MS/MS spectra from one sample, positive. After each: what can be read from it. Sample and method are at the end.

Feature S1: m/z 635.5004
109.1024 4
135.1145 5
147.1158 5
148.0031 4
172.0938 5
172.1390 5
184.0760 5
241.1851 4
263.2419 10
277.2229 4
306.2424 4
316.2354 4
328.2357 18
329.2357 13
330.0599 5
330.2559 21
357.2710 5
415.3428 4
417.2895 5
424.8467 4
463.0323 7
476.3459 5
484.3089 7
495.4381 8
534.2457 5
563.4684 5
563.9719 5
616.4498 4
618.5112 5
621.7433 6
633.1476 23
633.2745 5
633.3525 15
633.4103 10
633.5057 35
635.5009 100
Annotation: Best ion formula, uncertain: C40H68NaO4+. Observed at 714 s.

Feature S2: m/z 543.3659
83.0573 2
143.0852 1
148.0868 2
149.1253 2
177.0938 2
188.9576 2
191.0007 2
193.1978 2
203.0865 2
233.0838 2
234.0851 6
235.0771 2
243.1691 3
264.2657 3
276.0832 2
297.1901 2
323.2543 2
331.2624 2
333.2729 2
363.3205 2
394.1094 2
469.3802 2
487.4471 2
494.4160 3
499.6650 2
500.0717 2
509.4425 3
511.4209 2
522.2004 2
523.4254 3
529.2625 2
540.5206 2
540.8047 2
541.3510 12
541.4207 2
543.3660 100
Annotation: Best ion formula, uncertain: C31H52NaO6+. This scan alone may not settle the call. Observed at 712 s.

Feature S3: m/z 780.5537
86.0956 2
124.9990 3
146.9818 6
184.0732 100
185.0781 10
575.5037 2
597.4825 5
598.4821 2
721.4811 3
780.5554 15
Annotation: Best ion formula, uncertain: C42H80NNaO8P+. Estimated probability 0.62. Observed at 716 s.
Peaks: m/z 146.9818 C2H5NaO4P+ | m/z 780.5554 precursor

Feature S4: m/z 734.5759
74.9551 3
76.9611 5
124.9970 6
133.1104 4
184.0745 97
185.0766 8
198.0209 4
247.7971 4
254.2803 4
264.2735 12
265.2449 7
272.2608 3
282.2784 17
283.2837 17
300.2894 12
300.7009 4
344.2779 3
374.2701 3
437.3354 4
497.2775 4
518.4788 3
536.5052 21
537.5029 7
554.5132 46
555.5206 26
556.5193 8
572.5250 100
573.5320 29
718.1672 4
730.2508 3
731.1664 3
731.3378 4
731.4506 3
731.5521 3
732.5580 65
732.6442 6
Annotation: Losses from the precursor: C6H10O5 to 572.5250, C6H12O6 to 554.5132. Formula: undetermined. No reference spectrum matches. Observed at 713 s.

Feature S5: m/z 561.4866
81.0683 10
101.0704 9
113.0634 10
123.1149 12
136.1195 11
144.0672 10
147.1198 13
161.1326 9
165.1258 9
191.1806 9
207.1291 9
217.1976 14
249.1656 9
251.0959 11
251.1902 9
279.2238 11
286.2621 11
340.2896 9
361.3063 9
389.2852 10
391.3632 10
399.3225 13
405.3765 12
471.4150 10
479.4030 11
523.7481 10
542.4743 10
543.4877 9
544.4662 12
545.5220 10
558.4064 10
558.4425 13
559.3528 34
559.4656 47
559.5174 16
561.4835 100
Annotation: By mass alone: 161.1326 C12H17+, 101.0704 C4H9N2O+. Formula: undetermined. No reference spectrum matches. Observed at 705 s.

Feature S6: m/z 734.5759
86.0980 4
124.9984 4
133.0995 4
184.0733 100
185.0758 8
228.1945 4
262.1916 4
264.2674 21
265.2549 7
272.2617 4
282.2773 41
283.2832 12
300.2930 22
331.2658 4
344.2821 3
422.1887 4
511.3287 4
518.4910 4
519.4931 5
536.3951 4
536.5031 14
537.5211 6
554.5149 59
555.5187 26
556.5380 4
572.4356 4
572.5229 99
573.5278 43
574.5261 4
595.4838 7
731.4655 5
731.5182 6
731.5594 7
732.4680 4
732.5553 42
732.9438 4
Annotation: Losses from the precursor: C6H10O5 to 572.5229, C6H12O6 to 554.5149. Formula: undetermined. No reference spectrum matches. Observed at 714 s.

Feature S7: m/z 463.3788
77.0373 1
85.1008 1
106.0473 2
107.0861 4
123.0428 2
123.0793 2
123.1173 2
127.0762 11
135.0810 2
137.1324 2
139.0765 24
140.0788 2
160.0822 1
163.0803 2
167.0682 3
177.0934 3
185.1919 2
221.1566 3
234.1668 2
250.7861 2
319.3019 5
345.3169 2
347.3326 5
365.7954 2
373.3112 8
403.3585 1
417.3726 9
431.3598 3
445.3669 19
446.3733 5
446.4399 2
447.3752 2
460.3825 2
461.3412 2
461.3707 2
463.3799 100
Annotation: Best ion formula, uncertain: C29H51O4+. Estimated probability 0.87. Observed at 710 s.
Peaks: m/z 85.1008 C6H13+ | m/z 107.0861 C8H11+ | m/z 123.1173 C9H15+ | m/z 127.0762 C7H11O2+ | m/z 135.0810 C9H11O+ | m/z 137.1324 C10H17+ | m/z 345.3169 C24H41O+ loss of C5H10O3 | m/z 347.3326 C24H43O+ loss of C5H8O3 | m/z 373.3112 C25H41O2+ loss of C4H10O2 | m/z 403.3585 C27H47O2+ loss of C2H4O2 | m/z 417.3726 C28H49O2+ loss of CH2O2 | m/z 445.3669 C29H49O3+ loss of H2O | m/z 463.3799 precursor
Chance of each structure for C29H50O4 [M+H]+: Alpha-Tocospiro A, CC(=O)C1(O)C(C)=C(C)C(=O)C12CCC(C)(CCCC(C)CCCC(C)CCCC(C)C)O2, p=20% | CC(=O)C12OC(C)(CCCC(C)CCCC(C)CCCC(C)C)CCC1(O)C(=O)C(C)=C2C, p=5% | CC1=C2CCC(C)(CCCC(C)CCCC(C)CCCC(C)C)OC23OC3(C)C(C)(O)C1=O, p=5% | something else, p=70%

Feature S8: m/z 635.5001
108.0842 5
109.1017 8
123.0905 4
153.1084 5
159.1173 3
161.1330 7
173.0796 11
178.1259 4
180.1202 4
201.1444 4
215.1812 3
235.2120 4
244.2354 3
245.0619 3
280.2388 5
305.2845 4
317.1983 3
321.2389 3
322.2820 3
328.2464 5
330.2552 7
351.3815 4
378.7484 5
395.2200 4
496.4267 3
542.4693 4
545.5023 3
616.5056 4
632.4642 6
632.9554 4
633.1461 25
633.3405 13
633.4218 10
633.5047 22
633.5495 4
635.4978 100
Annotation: By mass alone: 161.1330 C12H17+, 159.1173 C12H15+, 109.1017 C8H13+. Formula: undetermined. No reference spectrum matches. Observed at 712 s.

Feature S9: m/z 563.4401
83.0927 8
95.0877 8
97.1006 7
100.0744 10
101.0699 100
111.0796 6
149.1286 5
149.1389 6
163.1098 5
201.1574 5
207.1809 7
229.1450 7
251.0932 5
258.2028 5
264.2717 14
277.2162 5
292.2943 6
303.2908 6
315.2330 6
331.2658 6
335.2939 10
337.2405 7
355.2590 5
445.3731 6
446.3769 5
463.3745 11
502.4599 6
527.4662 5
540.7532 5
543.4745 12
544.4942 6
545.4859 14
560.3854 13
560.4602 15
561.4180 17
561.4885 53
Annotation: By mass alone: 149.1389 C5H17N4O+, 97.1006 C7H13+. Formula: undetermined. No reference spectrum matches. Observed at 711 s.

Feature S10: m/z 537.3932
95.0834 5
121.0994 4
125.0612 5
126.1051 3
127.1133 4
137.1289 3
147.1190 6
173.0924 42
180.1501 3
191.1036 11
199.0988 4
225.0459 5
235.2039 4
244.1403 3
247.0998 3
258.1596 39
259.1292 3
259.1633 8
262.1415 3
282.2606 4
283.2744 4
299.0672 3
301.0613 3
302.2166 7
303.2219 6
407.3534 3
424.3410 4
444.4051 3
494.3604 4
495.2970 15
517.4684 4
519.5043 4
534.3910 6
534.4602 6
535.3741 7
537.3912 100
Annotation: Best ion formula, uncertain: C33H54NaO4+. Another ion of the same compound would help confirm this. Observed at 715 s.

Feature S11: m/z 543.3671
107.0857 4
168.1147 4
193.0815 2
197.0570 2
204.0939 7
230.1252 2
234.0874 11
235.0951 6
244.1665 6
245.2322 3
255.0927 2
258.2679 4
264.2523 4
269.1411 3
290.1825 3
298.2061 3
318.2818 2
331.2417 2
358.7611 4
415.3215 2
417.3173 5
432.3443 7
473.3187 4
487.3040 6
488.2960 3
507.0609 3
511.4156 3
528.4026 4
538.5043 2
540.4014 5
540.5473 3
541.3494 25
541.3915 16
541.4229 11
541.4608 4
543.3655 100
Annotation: Best ion formula, uncertain: C31H52NaO6+. This scan alone may not settle the call. Observed at 710 s.

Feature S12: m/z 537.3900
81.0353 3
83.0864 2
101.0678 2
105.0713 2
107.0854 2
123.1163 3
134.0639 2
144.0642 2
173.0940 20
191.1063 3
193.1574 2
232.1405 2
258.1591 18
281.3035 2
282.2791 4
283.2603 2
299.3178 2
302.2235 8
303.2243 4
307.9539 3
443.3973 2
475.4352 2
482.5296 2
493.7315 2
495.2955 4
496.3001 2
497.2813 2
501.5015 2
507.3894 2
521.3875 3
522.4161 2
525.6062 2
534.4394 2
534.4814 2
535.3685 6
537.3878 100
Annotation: Best ion formula, uncertain: C33H54NaO4+. Another ion of the same compound would help confirm this. Estimated probability 0.72. Observed at 717 s.
Peaks: m/z 83.0864 C6H11+ | m/z 107.0854 C8H11+ | m/z 123.1163 C9H15+ | m/z 173.0940 C10H14NaO+ | m/z 191.1063 C12H15O2+ | m/z 258.1591 C15H23NaO2+• | m/z 302.2235 C20H30O2+• | m/z 537.3878 precursor

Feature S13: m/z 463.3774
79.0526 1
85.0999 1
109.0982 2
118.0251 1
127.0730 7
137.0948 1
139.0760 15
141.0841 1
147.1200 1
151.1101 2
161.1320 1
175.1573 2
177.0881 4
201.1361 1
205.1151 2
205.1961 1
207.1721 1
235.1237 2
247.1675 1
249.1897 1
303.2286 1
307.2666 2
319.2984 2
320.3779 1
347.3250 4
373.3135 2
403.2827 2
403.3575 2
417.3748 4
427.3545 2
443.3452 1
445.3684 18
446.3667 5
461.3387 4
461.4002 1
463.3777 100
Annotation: Likely formula C29H50O4 ([M+H]+, ion C29H51O4+). Estimated probability 0.73. Observed at 708 s.
Peaks: m/z 139.0760 C8H11O2+ | m/z 161.1320 C12H17+ | m/z 205.1961 C15H25+ | m/z 319.2984 C22H39O+ loss of C7H12O3 | m/z 403.3575 C27H47O2+ loss of C2H4O2 | m/z 417.3748 C28H49O2+ loss of CH2O2 | m/z 427.3545 C29H47O2+ loss of 2 H2O | m/z 445.3684 C29H49O3+ loss of H2O | m/z 463.3777 precursor
Chance of each structure for C29H50O4 [M+H]+: Alpha-Tocospiro A, CC(=O)C1(O)C(C)=C(C)C(=O)C12CCC(C)(CCCC(C)CCCC(C)CCCC(C)C)O2, p=20% | (3beta,22R,23R,24S)-3,22,23-Trihydroxystigmastan-6-one, CCC(C(C)C)C(O)C(O)C(C)C1CCC2C3CC(=O)C4CC(O)CCC4(C)C3CCC12C, p=9% | CC1=C2CCC(C)(CCCC(C)CCCC(C)CCCC(C)C)OC23OC3(C)C(C)(O)C1=O, p=6% | CC(=O)C12OC(C)(CCCC(C)CCCC(C)CCCC(C)C)CCC1(O)C(=O)C(C)=C2C, p=5% | something else, p=60%

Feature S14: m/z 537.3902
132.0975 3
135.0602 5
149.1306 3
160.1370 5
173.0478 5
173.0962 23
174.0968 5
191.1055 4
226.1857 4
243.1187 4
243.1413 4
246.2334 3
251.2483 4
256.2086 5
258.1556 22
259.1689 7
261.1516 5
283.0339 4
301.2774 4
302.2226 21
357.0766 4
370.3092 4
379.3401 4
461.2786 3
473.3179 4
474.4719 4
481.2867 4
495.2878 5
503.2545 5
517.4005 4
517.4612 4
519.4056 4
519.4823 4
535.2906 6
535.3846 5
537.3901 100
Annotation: Best ion formula, uncertain: C33H54NaO4+. Another ion of the same compound would help confirm this. Observed at 714 s.

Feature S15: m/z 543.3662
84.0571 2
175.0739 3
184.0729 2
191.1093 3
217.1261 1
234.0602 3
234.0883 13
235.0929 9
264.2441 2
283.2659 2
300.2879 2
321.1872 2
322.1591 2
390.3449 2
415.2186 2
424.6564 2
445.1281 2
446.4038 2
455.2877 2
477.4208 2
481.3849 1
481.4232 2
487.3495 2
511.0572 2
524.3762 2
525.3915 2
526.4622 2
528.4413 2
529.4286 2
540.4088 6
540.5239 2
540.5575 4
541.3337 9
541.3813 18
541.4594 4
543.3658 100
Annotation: Best ion formula, uncertain: C31H52NaO6+. This scan alone may not settle the call. Observed at 713 s.

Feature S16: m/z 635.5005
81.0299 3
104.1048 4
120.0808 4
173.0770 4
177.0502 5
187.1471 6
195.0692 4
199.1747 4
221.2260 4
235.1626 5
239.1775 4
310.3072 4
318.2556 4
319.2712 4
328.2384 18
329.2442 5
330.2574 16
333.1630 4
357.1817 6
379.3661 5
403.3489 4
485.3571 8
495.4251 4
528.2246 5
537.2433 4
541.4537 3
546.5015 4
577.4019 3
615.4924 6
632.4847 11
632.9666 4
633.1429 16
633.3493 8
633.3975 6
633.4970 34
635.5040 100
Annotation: Losses from the precursor: HF to 615.4924. By mass alone: 120.0808 C8H10N+. Formula: undetermined. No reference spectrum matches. Observed at 711 s.

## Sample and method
Sample origin: Mus musculus
Mass spectrometer: maXis
Study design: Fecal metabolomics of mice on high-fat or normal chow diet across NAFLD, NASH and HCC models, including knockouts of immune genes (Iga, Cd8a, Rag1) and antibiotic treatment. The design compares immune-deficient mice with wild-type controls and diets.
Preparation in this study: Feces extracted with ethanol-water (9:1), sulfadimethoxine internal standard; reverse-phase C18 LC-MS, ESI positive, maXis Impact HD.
Treatment: high-fat diet
Antibiotics: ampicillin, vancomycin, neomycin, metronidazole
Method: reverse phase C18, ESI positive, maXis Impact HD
Strain: C57Bl/6
Material: feces
Health: NASH, obesity, HCC, ABX
Time: 11 months
Extract: ethanol-water (9:1)
Project: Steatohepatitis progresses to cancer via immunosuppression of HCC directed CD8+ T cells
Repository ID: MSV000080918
